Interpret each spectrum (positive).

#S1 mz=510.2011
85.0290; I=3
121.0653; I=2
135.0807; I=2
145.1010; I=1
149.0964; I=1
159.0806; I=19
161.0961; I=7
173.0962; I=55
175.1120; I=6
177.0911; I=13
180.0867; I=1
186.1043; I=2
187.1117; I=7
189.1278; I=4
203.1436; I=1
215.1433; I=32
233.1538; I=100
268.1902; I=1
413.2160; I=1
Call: Ion formula probably C21H36NO11S+. (p = 0.57). RT = 4.0 min.
Assigned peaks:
m/z 159.0806 C11H11O+
m/z 161.0961 C11H13O+
m/z 173.0962 C12H13O+
m/z 175.1120 C12H15O+
m/z 177.0911 C11H13O2+
m/z 187.1117 C13H15O+
m/z 189.1278 C13H17O+
m/z 215.1433 C15H19O+
m/z 233.1538 C15H21O2+

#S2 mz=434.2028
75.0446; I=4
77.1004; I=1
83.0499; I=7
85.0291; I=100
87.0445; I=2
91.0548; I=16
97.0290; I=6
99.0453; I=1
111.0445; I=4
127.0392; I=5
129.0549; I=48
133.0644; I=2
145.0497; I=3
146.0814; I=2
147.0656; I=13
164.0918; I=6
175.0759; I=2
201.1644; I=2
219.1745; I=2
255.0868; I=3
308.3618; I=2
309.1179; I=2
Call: Tentatively CC1OC(OC2C(OCc3ccccc3)OC(CO)C(O)C2O)C(O)C(O)C1O or a related isomer (C19H28O10, [M+NH4]+). Class: Organooxygen compounds. (p = 0.52). RT = 3.0 min.
Structure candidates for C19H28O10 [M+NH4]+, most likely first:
hydrangeifolin I, CC1OC(OCC2OC(OCc3ccccc3)C(O)C(O)C2O)C(O)C(O)C1O 0.15
CC1OC(OC2C(OCc3ccccc3)OC(CO)C(O)C2O)C(O)C(O)C1O 0.12
other 0.73
Assigned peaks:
m/z 83.0499 C5H7O+
m/z 85.0291 C4H5O2+
m/z 91.0548 C7H7+
m/z 97.0290 C5H5O2+
m/z 111.0445 C6H7O2+
m/z 127.0392 C6H7O3+
m/z 129.0549 C6H9O3+
m/z 147.0656 C6H11O4+
m/z 164.0918 C6H14NO4+

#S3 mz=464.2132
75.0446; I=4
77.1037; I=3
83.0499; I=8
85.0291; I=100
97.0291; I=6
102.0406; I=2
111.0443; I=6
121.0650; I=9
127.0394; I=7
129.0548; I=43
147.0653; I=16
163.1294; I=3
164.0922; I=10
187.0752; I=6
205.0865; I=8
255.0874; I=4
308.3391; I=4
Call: Tentatively CC1OC(OCC2OC(OCCc3ccc(O)cc3)C(O)C(O)C2O)C(O)C(O)C1O or a related isomer (C20H30O11, [M+NH4]+). Class: Organooxygen compounds. (p = 0.51). RT = 2.8 min.
Structure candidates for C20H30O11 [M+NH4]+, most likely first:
crosatoside B, CC1OC(OC2C(OCCc3ccc(O)cc3)OC(CO)C(O)C2O)C(O)C(O)C1O 0.08
CC1OC(OCC2OC(Oc3ccc(CCO)cc3)C(O)C(O)C2O)C(O)C(O)C1O 0.07
CC1OC(OCC2OC(OCCc3ccc(O)cc3)C(O)C(O)C2O)C(O)C(O)C1O 0.05
other 0.80
Assigned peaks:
m/z 75.0446 C3H7O2+
m/z 83.0499 C5H7O+
m/z 85.0291 C4H5O2+
m/z 97.0291 C5H5O2+
m/z 111.0443 C6H7O2+
m/z 121.0650 C8H9O+
m/z 127.0394 C6H7O3+
m/z 129.0548 C6H9O3+
m/z 147.0653 C6H11O4+
m/z 164.0922 C6H14NO4+
m/z 187.0752 C12H11O2+
m/z 205.0865 C12H13O3+
m/z 255.0874 C12H15O6+

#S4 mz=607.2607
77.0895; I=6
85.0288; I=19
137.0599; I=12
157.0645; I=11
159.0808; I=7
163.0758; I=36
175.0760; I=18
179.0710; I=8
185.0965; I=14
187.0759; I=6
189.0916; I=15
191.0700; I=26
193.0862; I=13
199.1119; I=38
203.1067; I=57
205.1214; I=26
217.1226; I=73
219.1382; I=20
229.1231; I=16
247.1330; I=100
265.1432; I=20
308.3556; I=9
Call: Ion formula probably C27H43O15+. (p = 0.80). RT = 3.1 min.
Assigned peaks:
m/z 85.0288 C4H5O2+
m/z 137.0599 C8H9O2+
m/z 157.0645 C11H9O+
m/z 159.0808 C11H11O+
m/z 163.0758 C10H11O2+
m/z 175.0760 C11H11O2+
m/z 179.0710 C10H11O3+
m/z 185.0965 C13H13O+
m/z 187.0759 C12H11O2+
m/z 189.0916 C12H13O2+
m/z 193.0862 C11H13O3+
m/z 199.1119 C14H15O+
m/z 203.1067 C13H15O2+
m/z 217.1226 C14H17O2+
m/z 219.1382 C14H19O2+
m/z 229.1231 C15H17O2+
m/z 247.1330 C15H19O3+

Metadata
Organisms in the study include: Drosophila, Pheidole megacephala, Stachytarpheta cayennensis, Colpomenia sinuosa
Mass spectrometer: Q Exactive
Extract: methanol-water (7:3)
Latitude and longitude as deposited: 21.64 N, 158.06 W
Method: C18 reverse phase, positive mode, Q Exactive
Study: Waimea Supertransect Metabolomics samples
